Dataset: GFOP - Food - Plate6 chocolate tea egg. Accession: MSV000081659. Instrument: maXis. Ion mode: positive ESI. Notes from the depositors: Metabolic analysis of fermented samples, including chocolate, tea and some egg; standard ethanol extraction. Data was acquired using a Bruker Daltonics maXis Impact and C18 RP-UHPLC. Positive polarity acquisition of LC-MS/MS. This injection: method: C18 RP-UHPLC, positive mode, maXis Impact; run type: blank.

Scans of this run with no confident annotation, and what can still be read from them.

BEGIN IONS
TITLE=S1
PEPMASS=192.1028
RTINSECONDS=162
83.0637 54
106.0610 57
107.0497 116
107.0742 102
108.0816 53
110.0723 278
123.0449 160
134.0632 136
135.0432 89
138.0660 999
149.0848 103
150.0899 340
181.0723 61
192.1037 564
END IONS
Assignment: Ion formula C11H14NO2+; adduct and structure open. This scan alone may not settle the call.

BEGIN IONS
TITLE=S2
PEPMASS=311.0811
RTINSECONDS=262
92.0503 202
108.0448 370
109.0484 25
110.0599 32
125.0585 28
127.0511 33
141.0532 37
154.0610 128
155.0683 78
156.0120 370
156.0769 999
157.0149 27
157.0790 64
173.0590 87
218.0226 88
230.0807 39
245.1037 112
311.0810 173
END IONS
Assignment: Likely Sulfadimethoxine, COc1cc(NS(=O)(=O)c2ccc(N)cc2)nc(OC)n1 (C12H14N4O4S, [M+H]+).
Assigned peaks: 92.0503: C6H6N+ from *c1ccc(N)cc1; 108.0448: C6H6NO+; 154.0610: C6H8N3O2+ from *Nc1cc(OC)nc(OC)n1; 156.0120: C6H6NO2S+ from *S(=O)(=O)c1ccc(N)cc1; 156.0769: C6H10N3O2+ from *Nc1cc(OC)nc(OC)n1; 218.0226: C6H8N3O4S+ from *S(=O)(=O)Nc1cc(OC)nc(OC)n1; 245.1037: C12H13N4O2+; 311.0810: C12H15N4O4S+ precursor
Ranked candidates for C12H14N4O4S [M+H]+: Sulfadimethoxine, COc1cc(NS(=O)(=O)c2ccc(N)cc2)nc(OC)n1: 0.79; sulphamoprine, COc1cc(OC)nc(NS(=O)(=O)c2ccc(N)cc2)n1: 0.09; Sulfadoxine, COc1ncnc(NS(=O)(=O)c2ccc(N)cc2)c1OC: 0.05; something else: 0.07

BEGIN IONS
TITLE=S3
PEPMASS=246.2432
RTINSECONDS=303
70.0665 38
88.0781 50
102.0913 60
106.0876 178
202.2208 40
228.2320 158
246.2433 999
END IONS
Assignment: Ion formula C14H32NO2+; adduct and structure open. This scan alone may not settle the call.

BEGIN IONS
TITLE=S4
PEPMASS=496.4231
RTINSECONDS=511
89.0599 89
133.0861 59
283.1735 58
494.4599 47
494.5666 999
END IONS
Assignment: C26H58NO7+; most likely C26H54O7 as [M+NH4]+. No structure assigned. Some main peaks are unassigned, so the spectrum may be mixed.

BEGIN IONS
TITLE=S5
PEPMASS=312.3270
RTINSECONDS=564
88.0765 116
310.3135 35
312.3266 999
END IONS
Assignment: C20H42NO+; most likely C20H41NO as [M+H]+. No structure assigned.
Assigned peaks: 88.0765: C4H10NO+; 312.3266: C20H42NO+ precursor
Ranked candidates for C20H41NO [M+H]+: 4-hexadecylmorpholine, CCCCCCCCCCCCCCCCN1CCOCC1: 0.34; something else: 0.66

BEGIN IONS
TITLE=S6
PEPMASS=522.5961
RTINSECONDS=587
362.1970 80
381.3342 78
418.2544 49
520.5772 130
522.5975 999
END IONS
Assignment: Tentative composition C36H76N+.

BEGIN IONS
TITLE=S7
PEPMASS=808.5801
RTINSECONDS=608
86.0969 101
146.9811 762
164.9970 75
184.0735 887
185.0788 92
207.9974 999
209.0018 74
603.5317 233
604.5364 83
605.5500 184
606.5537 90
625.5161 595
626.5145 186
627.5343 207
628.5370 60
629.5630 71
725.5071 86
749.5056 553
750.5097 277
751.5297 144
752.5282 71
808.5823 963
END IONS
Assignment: Tentative composition C44H84NNaO8P+.
Assigned peaks: 86.0969: C5H12N+; 146.9811: C2H5NaO4P+; 207.9974: C3H8NNaO6P+; 603.5317: C37H72NaO4+; 725.5071: C39H75NaO8P+; 808.5823: C44H84NNaO8P+ precursor

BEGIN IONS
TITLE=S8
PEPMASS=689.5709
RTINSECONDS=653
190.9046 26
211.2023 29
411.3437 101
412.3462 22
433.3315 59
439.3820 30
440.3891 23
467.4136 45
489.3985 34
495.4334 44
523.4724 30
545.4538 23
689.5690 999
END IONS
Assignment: C41H78NaO6+; most likely C41H78O6 as [M+Na]+. No structure assigned.

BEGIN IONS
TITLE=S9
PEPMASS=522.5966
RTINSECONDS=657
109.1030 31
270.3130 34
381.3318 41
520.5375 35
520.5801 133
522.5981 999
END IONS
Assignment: Ion formula C36H76N+; adduct and structure open.

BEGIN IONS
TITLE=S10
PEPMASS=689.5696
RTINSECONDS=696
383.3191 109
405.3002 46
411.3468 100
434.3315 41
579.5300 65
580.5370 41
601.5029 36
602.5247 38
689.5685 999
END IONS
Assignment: Tentative composition C41H78NaO6+. This scan alone may not settle the call.

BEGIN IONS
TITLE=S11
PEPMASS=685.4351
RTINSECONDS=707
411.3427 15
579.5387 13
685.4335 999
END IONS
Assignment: Ion formula C42H63NaO4P+; adduct and structure open. Another ion of the same compound would help confirm this.

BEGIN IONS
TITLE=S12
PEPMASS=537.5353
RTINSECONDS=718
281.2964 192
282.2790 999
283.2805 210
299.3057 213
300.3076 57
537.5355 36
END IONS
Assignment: Tentatively N-[2-(hexadecanoylamino)ethyl]hexadecanamide, CCCCCCCCCCCCCCCC(=O)NCCNC(=O)CCCCCCCCCCCCCCC or a related isomer (C34H68N2O2, [M+H]+). Class: Fatty Acyls.
Assigned peaks: 281.2964: C18H37N2+; 282.2790: C18H36NO+; 299.3057: C18H39N2O+; 537.5355: C34H69N2O2+ precursor
Ranked candidates for C34H68N2O2 [M+H]+: N-[2-(hexadecanoylamino)ethyl]hexadecanamide, CCCCCCCCCCCCCCCC(=O)NCCNC(=O)CCCCCCCCCCCCCCC: 0.68; something else: 0.32

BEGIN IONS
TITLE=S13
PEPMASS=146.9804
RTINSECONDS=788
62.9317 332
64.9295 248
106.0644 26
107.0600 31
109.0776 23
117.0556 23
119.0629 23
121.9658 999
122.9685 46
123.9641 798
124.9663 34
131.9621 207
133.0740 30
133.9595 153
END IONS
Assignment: Reads as inorganic or metal-containing ion.

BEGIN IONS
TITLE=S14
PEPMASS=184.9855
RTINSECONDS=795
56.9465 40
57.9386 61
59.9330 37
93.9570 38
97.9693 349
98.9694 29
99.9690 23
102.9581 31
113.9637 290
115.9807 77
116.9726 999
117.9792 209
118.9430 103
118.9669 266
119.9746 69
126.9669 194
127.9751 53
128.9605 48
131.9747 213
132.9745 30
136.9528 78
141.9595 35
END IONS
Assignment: Reads as inorganic or metal-containing ion.
